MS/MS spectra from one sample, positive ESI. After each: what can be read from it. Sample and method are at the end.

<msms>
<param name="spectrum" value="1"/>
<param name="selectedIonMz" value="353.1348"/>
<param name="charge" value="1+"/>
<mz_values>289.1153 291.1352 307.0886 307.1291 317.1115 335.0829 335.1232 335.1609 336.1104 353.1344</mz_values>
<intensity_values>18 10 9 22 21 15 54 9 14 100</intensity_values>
<ion>"C12H19NO7+•" "C15H19N2O4+ (loss of CH2O3)" "" "C15H19N2O5+ (loss of CH2O2)" "" "" "C16H19N2O6+ (loss of H2O)" "" "" "precursor"</ion>
</msms>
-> Ion formula probably C16H21N2O7+. (p = 0.60). RT 2.1 min.

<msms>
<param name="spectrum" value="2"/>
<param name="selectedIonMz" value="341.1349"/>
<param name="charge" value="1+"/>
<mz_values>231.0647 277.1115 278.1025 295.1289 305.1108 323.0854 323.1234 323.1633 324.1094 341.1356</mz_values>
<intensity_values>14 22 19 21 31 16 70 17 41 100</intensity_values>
<ion>"C13H11O4+" "" "C14H16NO5+ (loss of CH5NO2)" "C14H19N2O5+ (loss of CH2O2)" "" "" "C15H19N2O6+ (loss of H2O)" "" "" "precursor"</ion>
</msms>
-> Ion formula C15H21N2O7+; adduct and structure open. This scan alone may not settle the call. (p = 0.96). RT 2.2 min.

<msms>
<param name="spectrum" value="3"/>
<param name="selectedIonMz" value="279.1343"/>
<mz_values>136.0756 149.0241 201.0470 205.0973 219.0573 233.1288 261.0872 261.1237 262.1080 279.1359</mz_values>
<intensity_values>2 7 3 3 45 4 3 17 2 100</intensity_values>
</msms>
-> Ion formula probably C14H19N2O4+. This scan alone may not settle the call. RT 2.2 min.

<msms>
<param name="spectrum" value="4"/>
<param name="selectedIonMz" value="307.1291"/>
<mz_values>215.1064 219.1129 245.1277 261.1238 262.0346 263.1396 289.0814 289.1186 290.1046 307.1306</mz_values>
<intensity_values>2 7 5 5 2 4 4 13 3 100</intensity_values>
<ion>"C14H15O2+ (loss of CH4N2O3)" "C12H15N2O2+ (loss of C3H4O3)" "C14H17N2O2+ (loss of CH2O3)" "C14H17N2O3+ (loss of CH2O2)" "" "C14H19N2O3+ (loss of CO2)" "" "C15H17N2O4+ (loss of H2O)" "" "precursor"</ion>
</msms>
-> Ion formula probably C15H19N2O5+. (p = 0.89). RT 2.2 min.

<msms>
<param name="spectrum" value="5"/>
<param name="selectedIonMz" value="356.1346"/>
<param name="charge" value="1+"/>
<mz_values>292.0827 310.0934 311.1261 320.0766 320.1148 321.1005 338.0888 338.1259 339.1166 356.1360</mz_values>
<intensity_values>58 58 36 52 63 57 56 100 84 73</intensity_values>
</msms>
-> Ion formula probably C16H22NO8+. RT 2.2 min.

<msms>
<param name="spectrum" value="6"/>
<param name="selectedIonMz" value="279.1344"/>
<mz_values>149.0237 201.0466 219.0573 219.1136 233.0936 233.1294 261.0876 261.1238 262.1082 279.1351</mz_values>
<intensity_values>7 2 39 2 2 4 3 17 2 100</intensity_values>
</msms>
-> Ion formula C14H19N2O4+; adduct and structure open. This scan alone may not settle the call. RT 2.1 min.

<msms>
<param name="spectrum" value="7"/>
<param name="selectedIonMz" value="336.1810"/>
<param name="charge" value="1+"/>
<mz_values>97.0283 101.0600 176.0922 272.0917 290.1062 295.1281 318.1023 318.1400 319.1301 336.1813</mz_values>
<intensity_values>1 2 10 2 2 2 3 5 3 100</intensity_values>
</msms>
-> Ion formula probably C18H26NO5+. This scan alone may not settle the call. RT 2.2 min.

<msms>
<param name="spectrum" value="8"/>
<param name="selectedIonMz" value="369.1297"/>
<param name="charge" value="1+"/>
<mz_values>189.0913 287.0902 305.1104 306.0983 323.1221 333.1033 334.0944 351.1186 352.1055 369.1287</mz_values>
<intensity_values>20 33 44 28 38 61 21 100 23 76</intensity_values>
<ion>"C12H13O2+" "" "C12H19NO8+•" "C15H16NO6+ (loss of CH5NO2)" "" "" "" "C16H19N2O7+ (loss of H2O)" "" "precursor"</ion>
</msms>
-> Ion formula C16H21N2O8+; adduct and structure open. This scan alone may not settle the call. (p = 0.91). RT 2.1 min.

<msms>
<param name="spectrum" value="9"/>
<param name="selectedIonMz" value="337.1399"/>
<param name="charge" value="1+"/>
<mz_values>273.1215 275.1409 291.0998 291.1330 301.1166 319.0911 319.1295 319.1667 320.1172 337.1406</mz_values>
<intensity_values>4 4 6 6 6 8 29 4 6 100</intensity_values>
<ion>"C12H19NO6+•" "" "" "" "" "" "C16H19N2O5+ (loss of H2O)" "" "" "precursor"</ion>
</msms>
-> Ion formula probably C16H21N2O6+. (p = 0.85). RT 2.2 min.

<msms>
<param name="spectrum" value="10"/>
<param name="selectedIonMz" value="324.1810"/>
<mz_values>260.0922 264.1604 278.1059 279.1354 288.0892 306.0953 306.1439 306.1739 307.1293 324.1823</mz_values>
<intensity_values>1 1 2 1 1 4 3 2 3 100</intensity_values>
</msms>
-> Ion formula probably C17H26NO5+. This scan alone may not settle the call. RT 2.1 min.

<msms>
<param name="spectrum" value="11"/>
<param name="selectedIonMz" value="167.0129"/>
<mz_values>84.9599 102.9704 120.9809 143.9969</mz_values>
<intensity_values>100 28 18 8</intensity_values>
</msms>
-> Reads as inorganic or metal-containing ion. (p = 0.80). RT 2.1 min.

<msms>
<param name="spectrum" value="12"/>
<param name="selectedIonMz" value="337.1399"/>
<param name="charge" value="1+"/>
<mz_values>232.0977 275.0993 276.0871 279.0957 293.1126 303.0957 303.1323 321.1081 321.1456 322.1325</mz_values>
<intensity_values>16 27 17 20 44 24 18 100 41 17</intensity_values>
<ion>"C13H14NO3+" "" "C14H14NO5+ (loss of C2H7NO)" "" "C14H17N2O5+ (loss of C2H4O)" "" "" "C15H17N2O6+ (loss of CH4)" "" ""</ion>
</msms>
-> Ion formula probably C16H21N2O6+. This scan alone may not settle the call. (p = 0.83). RT 2.1 min.

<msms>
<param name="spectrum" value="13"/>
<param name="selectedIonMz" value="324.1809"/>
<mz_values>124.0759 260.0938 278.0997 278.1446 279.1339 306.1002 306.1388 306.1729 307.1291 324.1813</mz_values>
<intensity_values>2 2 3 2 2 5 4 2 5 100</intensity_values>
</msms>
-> Ion formula probably C17H26NO5+. This scan alone may not settle the call. RT 2.2 min.

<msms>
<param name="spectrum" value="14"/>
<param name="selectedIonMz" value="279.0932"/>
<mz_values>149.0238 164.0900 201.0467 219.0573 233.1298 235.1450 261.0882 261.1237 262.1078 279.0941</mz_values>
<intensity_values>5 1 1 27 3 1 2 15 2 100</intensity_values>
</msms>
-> Ion formula probably C18H16OP+. RT 2.1 min.

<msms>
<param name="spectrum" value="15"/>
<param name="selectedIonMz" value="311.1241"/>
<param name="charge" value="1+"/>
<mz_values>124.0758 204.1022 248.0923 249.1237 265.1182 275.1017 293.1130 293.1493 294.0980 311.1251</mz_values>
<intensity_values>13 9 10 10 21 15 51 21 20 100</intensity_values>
<ion>"C7H10NO+" "C12H14NO2+" "C13H14NO4+ (loss of CH5NO2)" "C13H17N2O3+ (loss of CH2O3)" "C13H17N2O4+ (loss of CH2O2)" "" "C14H17N2O5+ (loss of H2O)" "" "C14H16NO6+ (loss of NH3)" "precursor"</ion>
</msms>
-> C14H19N2O6+; most likely C14H18N2O6 as [M+H]+. No structure assigned. (p = 0.85). RT 2.2 min.

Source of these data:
Source given for the study: environmental samples
Mass spectrometer: Q Exactive
Material: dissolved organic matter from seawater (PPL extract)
Extract: solid phase extraction (PPL), methanol
Method: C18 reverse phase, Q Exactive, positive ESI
Dataset: Lab ETNP 2017 and 2018
MassIVE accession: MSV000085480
